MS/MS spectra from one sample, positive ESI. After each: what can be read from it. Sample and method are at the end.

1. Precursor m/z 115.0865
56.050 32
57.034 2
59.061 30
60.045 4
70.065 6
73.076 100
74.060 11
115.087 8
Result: Likely formula C5H10N2O ([M+H]+, ion C5H11N2O+). tR 8.1 min.
Fragment ions: 56.050: C3H6N+ (C2H5NO lost) | 59.061: C2H7N2+ (C3H4O lost) | 70.065: C4H8N+ (CH3NO lost) | 73.076: C3H9N2+ (C2H2O lost) | 74.060: C3H8NO+ (C2H3N lost) | 115.087: precursor
Ranked candidates for C5H10N2O [M+H]+: N-(1-aminopropylidene)acetamide, CCC(N)=NC(C)=O: 10% | N-ethanimidoyl-N-methylacetamide, CC(=N)N(C)C(C)=O: 5% | none of these: 85%

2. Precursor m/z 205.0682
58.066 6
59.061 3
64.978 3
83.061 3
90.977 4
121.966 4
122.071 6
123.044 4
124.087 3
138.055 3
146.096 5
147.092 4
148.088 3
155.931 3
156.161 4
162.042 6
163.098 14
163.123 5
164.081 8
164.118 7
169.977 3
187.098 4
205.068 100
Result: By mass alone: 138.055 C7H8NO2+, 122.071 C6H8N3+, 83.061 C4H7N2+. tR 8.1 min.

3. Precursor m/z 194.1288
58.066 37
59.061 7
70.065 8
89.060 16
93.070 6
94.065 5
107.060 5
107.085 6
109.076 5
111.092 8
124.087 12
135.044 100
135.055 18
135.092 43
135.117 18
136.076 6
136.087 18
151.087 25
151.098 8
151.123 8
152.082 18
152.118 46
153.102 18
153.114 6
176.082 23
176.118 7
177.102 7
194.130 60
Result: Likely formula C10H15N3O ([M+H]+, ion C10H16N3O+). A better scan would help confirm this. tR 8.2 min.
Fragment ions: 58.066: C3H8N+ | 59.061: C2H7N2+ | 70.065: C4H8N+ | 93.070: C7H9+ | 94.065: C6H8N+ | 107.060: C6H7N2+ (C4H9NO lost) | 107.085: C8H11+ (C2H5N3O lost) | 109.076: C6H9N2+ (C4H7NO lost) | 111.092: C6H11N2+ (C4H5NO lost) | 124.087: C6H10N3+ (C4H6O lost) | 135.055: C7H7N2O+ (C3H9N lost) | 135.092: C8H11N2+ (C2H5NO lost) | 136.076: C8H10NO+ (C2H6N2 lost) | 136.087: C7H10N3+ (C3H6O lost) | 151.087: C8H11N2O+ (C2H5N lost) | 151.123: C9H15N2+ (HNCO lost) | 152.082: C7H10N3O+ (C3H6 lost) | 152.118: C8H14N3+ (C2H2O lost) | 153.102: C8H13N2O+ (C2H3N lost) | 176.118: C10H14N3+ (H2O lost) | 177.102: C10H13N2O+ (NH3 lost) | 194.130: precursor

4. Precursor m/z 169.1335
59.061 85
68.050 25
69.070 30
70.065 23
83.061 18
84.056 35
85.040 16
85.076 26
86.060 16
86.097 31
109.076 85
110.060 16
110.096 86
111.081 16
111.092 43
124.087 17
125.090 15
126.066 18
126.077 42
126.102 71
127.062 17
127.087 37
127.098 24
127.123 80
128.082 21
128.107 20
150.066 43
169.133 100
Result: Likely formula C9H16N2O ([M+H]+, ion C9H17N2O+). tR 8.2 min.
Fragment ions: 59.061: C2H7N2+ | 68.050: C4H6N+ | 69.070: C5H9+ | 70.065: C4H8N+ (C5H9NO lost) | 83.061: C4H7N2+ (C5H10O lost) | 85.040: C3H5N2O+ (C6H12 lost) | 85.076: C4H9N2+ (C5H8O lost) | 86.060: C4H8NO+ (C5H9N lost) | 86.097: C5H12N+ (C4H5NO lost) | 109.076: C6H9N2+ (C3H8O lost) | 110.060: C6H8NO+ (C3H9N lost) | 110.096: C7H12N+ (C2H5NO lost) | 111.081: C7H11O+ (C2H6N2 lost) | 111.092: C6H11N2+ (C3H6O lost) | 127.087: C6H11N2O+ (C3H6 lost) | 127.123: C7H15N2+ (C2H2O lost) | 128.107: C7H14NO+ (C2H3N lost) | 169.133: precursor

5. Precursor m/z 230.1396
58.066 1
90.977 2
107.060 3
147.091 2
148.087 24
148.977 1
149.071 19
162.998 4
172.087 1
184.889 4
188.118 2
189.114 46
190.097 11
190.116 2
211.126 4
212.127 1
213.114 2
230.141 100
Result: Ion formula probably C12H16N5+. tR 8.2 min.
Fragment ions: 107.060: C6H7N2+ | 147.091: C9H11N2+ (C3H5N3 lost) | 148.087: C8H10N3+ (C4H6N2 lost) | 188.118: C11H14N3+ (CH2N2 lost) | 189.114: C10H13N4+ (C2H3N lost) | 213.114: C12H13N4+ (NH3 lost) | 230.141: precursor

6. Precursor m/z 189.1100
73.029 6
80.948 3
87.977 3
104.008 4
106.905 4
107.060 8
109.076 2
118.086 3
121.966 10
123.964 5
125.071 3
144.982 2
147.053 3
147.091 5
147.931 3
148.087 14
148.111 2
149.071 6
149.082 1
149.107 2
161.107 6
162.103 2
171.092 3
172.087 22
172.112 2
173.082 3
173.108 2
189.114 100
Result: By mass alone: 118.086 C5H12NO2+, 109.076 C6H9N2+, 107.060 C6H7N2+. tR 8.2 min.

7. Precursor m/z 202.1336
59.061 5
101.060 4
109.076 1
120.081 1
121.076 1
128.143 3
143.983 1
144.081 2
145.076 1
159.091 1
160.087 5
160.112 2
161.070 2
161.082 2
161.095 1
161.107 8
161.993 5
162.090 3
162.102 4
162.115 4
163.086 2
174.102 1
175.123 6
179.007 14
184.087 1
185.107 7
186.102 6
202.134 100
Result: Ion formula probably C12H16N3+. A better scan would help confirm this. tR 8.2 min.
Fragment ions: 59.061: C2H7N2+ | 109.076: C6H9N2+ (C6H7N lost) | 120.081: C8H10N+ (C4H6N2 lost) | 121.076: C7H9N2+ (C5H7N lost) | 144.081: C10H10N+ (C2H6N2 lost) | 145.076: C9H9N2+ (C3H7N lost) | 159.091: C10H11N2+ (C2H5N lost) | 160.087: C9H10N3+ (C3H6 lost) | 160.112: C11H14N+ (CH2N2 lost) | 161.107: C10H13N2+ (C2H3N lost) | 162.102: C9H12N3+ (C3H4 lost) | 162.115: C10H14N2+• | 174.102: C10H12N3+ (C2H4 lost) | 175.123: C11H15N2+ (HCN lost) | 185.107: C12H13N2+ (NH3 lost) | 186.102: C11H12N3+ (CH4 lost) | 202.134: precursor

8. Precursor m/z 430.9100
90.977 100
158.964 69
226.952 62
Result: Reads as inorganic or metal-containing ion. tR 8.2 min.

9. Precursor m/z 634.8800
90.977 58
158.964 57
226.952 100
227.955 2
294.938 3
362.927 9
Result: Reads as inorganic or metal-containing ion. tR 8.2 min.

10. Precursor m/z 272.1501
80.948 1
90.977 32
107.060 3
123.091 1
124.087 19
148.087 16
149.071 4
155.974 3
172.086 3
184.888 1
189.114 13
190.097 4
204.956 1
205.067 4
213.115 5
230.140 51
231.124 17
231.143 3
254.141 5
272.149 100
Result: Ion formula probably C14H18N5O+. tR 8.2 min.
Fragment ions: 107.060: C6H7N2+ | 124.087: C6H10N3+ | 148.087: C8H10N3+ | 149.071: C8H9N2O+ | 172.086: C10H10N3+ | 189.114: C10H13N4+ (C4H5NO lost) | 190.097: C10H12N3O+ (C4H6N2 lost) | 230.140: C12H16N5+ (C2H2O lost) | 231.124: C12H15N4O+ (C2H3N lost) | 254.141: C14H16N5+ (H2O lost) | 272.149: precursor

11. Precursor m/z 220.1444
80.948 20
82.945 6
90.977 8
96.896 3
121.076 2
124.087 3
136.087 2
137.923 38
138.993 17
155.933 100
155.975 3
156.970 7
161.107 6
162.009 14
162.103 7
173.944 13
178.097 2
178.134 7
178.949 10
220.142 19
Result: Ion formula probably C12H18N3O+. Another ion of the same compound would help confirm this. Much of the strong signal is not assigned to this ion. tR 8.2 min.

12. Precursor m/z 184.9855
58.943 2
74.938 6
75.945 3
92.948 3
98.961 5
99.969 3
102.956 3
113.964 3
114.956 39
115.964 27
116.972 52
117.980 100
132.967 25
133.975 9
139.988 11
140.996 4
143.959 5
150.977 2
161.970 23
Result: Reads as inorganic or metal-containing ion. tR 8.2 min.

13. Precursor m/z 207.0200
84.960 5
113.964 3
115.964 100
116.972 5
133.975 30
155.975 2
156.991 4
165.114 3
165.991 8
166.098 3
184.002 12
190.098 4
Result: Reads as inorganic or metal-containing ion. A better scan would help confirm this. tR 8.2 min.

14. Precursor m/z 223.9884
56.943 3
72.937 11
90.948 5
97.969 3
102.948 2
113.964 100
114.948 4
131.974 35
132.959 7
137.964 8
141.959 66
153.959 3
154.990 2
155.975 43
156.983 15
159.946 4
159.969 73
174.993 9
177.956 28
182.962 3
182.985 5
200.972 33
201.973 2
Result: Reads as inorganic or metal-containing ion. tR 8.2 min.

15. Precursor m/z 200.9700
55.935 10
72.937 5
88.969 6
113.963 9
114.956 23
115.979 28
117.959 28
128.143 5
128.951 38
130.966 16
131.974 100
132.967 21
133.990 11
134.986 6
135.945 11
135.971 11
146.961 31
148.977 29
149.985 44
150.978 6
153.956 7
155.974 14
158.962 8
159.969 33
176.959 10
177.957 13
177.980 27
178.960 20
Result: Reads as inorganic or metal-containing ion. tR 8.2 min.

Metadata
Source given for the study: environmental samples
Mass spectrometer: Q Exactive
Preparation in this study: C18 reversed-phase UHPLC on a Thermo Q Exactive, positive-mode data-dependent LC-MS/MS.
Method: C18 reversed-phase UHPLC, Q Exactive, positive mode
Data set: EMP 500 Metabolomics
Keywords: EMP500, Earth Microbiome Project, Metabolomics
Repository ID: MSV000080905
